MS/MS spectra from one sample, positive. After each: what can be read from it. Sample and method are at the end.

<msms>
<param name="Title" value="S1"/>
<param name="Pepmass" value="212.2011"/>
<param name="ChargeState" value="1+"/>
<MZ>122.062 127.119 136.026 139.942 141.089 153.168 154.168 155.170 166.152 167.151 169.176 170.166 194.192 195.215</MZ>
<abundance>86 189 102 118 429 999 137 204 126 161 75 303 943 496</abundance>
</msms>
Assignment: Ion formula probably C13H26NO+. Much of the strong signal is not assigned to this ion. It comes off at 81.8 min.

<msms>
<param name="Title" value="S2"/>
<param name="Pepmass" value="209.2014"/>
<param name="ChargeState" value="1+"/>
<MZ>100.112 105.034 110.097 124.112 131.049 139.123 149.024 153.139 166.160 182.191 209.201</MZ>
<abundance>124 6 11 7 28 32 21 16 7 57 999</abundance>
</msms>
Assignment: Ion C13H25N2+, likely [M+H]+ of C13H24N2; structure open. It comes off at 81.8 min.
Peak assignments: 100.112: C6H14N+; 110.097: C7H12N+; 124.112: C8H14N+; 139.123: C8H15N2+; 153.139: C9H17N2+; 166.160: C11H20N+; 182.191: C12H24N+; 209.201: C13H25N2+ (precursor)

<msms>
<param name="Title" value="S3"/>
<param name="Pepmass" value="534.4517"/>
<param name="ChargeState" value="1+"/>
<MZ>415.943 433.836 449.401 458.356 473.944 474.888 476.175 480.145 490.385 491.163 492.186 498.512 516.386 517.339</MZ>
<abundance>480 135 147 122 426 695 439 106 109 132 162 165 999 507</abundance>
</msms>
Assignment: Ion formula probably C33H60NO4+. It comes off at 81.9 min.

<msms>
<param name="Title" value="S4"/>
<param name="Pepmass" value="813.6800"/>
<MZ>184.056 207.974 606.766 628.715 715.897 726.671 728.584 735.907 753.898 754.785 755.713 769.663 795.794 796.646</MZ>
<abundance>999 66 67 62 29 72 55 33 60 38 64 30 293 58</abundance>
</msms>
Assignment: Ion formula probably C47H94N2O6P+. This scan alone may not settle the call. Much of the strong signal is not assigned to this ion. It comes off at 82.0 min.

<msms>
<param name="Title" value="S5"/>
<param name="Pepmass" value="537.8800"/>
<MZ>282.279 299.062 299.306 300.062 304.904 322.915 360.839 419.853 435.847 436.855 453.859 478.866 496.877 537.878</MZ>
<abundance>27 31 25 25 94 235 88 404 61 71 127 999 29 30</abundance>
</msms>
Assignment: Likely inorganic or metal-containing ion. It comes off at 82.0 min.

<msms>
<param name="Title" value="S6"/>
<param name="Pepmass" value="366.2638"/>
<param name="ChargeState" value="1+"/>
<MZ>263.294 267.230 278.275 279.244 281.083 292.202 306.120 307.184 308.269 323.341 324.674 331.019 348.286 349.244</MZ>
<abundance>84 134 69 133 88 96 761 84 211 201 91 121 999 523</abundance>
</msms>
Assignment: Ion formula probably C21H36NO4+. This scan alone may not settle the call. Much of the strong signal is not assigned to this ion. It comes off at 82.1 min.

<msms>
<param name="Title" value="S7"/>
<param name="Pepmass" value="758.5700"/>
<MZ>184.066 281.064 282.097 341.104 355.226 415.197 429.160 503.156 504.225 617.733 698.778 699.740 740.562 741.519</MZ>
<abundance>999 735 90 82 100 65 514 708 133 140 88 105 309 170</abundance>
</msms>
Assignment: Ion formula probably C42H81NO8P+. It comes off at 82.2 min.

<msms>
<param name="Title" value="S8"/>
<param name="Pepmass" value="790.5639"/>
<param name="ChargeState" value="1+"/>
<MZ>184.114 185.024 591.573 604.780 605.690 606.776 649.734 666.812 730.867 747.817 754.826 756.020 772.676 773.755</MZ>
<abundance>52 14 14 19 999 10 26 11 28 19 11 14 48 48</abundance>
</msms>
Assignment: The ion is C42H81NO10P+. This scan alone may not settle the call. Much of the strong signal is not assigned to this ion. It comes off at 82.5 min.

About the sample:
Organism or sample type: Homo sapiens
Mass spectrometer: LTQ Orbitrap Velos
This injection: time: 36 h; extract: MPLEx chloroform/methanol, lipid phase; material: primary human airway epithelial cells; treatment: icMERS-CoV infection; method: lipidomics, positive mode, LC-MS/MS, LTQ Orbitrap Velos
Dataset: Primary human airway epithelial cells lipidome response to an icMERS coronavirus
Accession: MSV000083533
